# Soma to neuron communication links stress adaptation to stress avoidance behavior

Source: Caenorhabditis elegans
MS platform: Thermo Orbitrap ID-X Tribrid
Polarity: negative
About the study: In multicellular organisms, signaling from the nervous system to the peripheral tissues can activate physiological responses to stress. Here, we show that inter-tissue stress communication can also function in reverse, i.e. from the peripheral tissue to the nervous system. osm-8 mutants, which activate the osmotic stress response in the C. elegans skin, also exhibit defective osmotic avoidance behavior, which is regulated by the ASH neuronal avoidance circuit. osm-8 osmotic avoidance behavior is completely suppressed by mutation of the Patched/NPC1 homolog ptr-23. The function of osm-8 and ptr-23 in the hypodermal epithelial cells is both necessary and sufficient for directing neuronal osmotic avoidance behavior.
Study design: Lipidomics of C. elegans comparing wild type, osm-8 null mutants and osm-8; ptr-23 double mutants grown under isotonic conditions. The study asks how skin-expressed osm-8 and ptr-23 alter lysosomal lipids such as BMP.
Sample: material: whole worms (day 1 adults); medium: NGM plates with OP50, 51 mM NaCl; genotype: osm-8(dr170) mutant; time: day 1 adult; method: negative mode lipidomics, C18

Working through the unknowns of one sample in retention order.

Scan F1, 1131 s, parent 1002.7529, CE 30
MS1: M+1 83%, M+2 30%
301.2173/100 [C20H29O2-] 255.2329/60 [C16H31O2-] 1002.7527/42 [C59H105NO9P- (precursor)] 257.2290/15 718.5488/12 637.4106/10 [C35H60NO7P-•] 868.7154/9 [C51H99NO7P-] 451.1431/9
C59H105NO9P-; most likely C59H106NO9P as [M-H]-. No structure assigned. Likely class: Glycerophospholipids.
Chance of each structure for C59H106NO9P [M-H]-: CCC=CCC=CCC=CCC=CCC=CCCCC(=O)OC(COC(=O)CCCCCCCCCCCCCCC)COP(=O)(O)OCCNC(=O)CCCCCCCCCCCCCCCCC 0.20 | CCC=CCC=CCC=CCC=CCC=CCCCC(=O)OCC(COP(=O)(O)OCCNC(=O)CCCCCCCCCCCCCCCCC)OC(=O)CCCCCCCCCCCCCCC 0.06 | something else 0.74

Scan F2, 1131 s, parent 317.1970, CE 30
59.0139/100 [C2H3O2-] 99.0452/34 [C5H7O2-] 235.9740/33 87.0089/30 [C3H3O3-] 234.9747/22 57.0348/21 [C3H5O-] 317.1997/16 [C16H29O6- (precursor)] 141.0176/15 54.0255/13 195.9281/13 168.9585/12 140.1155/12
Best ion formula, uncertain: C16H29O6-. The spectrum may be mixed.

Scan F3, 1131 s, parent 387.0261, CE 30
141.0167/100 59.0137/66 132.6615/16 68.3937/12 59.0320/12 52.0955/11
Probably not a sample metabolite as such: salt cluster ion, C10H15O10Na4-. A better scan would help confirm this. The spectrum may be mixed.

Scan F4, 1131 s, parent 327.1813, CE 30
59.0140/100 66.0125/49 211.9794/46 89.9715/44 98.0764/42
Best ion formula, uncertain: C17H27O6-. The spectrum may be mixed.

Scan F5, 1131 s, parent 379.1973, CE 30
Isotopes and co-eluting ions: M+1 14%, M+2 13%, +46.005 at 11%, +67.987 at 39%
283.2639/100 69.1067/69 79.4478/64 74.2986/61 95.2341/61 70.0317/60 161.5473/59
Best ion formula, uncertain: C17H31O9-. A better scan would help confirm this. Much of the strong signal is not assigned to this ion.

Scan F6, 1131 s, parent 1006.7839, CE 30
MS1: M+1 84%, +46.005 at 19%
279.2328/100 [C18H31O2-] 1006.7833/52 [C59H109NO9P- (precursor)] 281.2494/40 [C18H33O2-] 288.8588/17 469.5633/16 286.7622/14 158.1562/13
Best ion formula, uncertain: C59H109NO9P-.
Chance of each structure for C59H110NO9P [M-H]-: CCCCCC=CCC=CCCCCCCCC(=O)OCC(COP(=O)(O)OCCNC(=O)CCCCCCCCC)OC(=O)CCCCCCCCCCCCCCCC=CCCCCCCCC 0.08 | CCCCCC=CCC=CCCCCCCCC(=O)OCC(COP(=O)(O)OCCNC(=O)CCCCCCCCCCCCCCCCC)OC(=O)CCCCC=CCCCCCCCCCCC 0.03 | CCCCCC=CCC=CCCCCCCCC(=O)OC(COC(=O)CCCCCCCCCC=CCCCCCC)COP(=O)(O)OCCNC(=O)CCCCCCCCCCCCCCCCC 0.03 | something else 0.86

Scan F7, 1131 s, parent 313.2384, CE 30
59.0139/100 [C2H3O2-] 313.2396/60 [C18H33O4- (precursor)] 91.0221/60 87.0093/43 [C3H3O3-] 50.9589/23
Best ion formula, uncertain: C18H33O4-. The spectrum may be mixed.

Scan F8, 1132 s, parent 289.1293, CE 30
59.0138/100 [C2H3O2-] 228.9756/13 60.0172/12 113.0607/6 [C6H9O2-] 204.9740/6 81.9108/5 132.0179/4 186.9633/4 81.8800/4 78.9652/4
Best ion formula, uncertain: C13H21O7-. A better scan would help confirm this. The spectrum may be mixed.

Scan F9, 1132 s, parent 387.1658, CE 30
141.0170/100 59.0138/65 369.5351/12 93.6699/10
Best ion formula, uncertain: C18H27O9-. A better scan would help confirm this. Much of the strong signal is not assigned to this ion. The spectrum may be mixed.

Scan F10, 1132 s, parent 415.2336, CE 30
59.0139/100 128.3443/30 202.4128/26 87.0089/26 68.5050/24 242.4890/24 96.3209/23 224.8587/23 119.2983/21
Best ion formula, uncertain: C21H35O8-. Much of the strong signal is not assigned to this ion. The spectrum may be mixed.

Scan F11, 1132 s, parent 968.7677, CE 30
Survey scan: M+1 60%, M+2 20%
281.2488/100 [C18H33O2-] 968.7684/41 [C56H107NO9P- (precursor)] 269.2486/38 [C17H33O2-] 282.2515/7 270.2530/5 241.2179/5 [C15H29O2-] 443.9738/4 263.9096/3 153.0423/3
C56H107NO9P-; most likely C56H108NO9P as [M-H]-. No structure assigned. Likely class: Glycerophospholipids.
Chance of each structure for C56H108NO9P [M-H]-: CCCCCCC=CCCCCCCCCCC(=O)OCC(COP(=O)(O)OCCNC(=O)CCCCCCCCCCCCCCC)OC(=O)CCCCCCCCCCCCCCCC 0.09 | CCCCCCCCC=CCCCCCCCC(=O)OC(COC(=O)CCCCCCCCCCCCCCCC)COP(=O)(O)OCCNC(=O)CCCCCCCCCCCCCCC 0.07 | something else 0.84

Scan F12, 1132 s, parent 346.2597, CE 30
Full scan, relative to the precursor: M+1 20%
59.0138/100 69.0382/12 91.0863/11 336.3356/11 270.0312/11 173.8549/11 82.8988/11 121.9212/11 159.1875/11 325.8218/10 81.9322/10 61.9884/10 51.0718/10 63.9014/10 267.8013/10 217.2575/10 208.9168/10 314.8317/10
Composition C18H36NO5-; not identified further. Much of the strong signal is not assigned to this ion.

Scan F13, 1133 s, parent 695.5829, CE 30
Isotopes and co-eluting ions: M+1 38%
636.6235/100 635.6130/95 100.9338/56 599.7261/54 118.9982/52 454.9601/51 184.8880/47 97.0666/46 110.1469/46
Reads as inorganic or metal-containing ion. A better scan would help confirm this.

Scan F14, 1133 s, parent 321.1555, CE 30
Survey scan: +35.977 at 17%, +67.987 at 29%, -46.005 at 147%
59.0139/100 [C2H3O2-] 61.9883/33 57.0343/29 [C3H5O-] 97.0661/29 [C6H9O-] 82.0981/23
Best ion formula, uncertain: C14H25O8-.

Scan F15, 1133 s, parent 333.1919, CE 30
59.0139/100 [C2H3O2-] 87.0088/48 [C3H3O3-] 113.0614/32 [C6H9O2-] 99.0449/32 [C5H7O2-]
Best ion formula, uncertain: C16H29O7-. A better scan would help confirm this. The spectrum may be mixed.
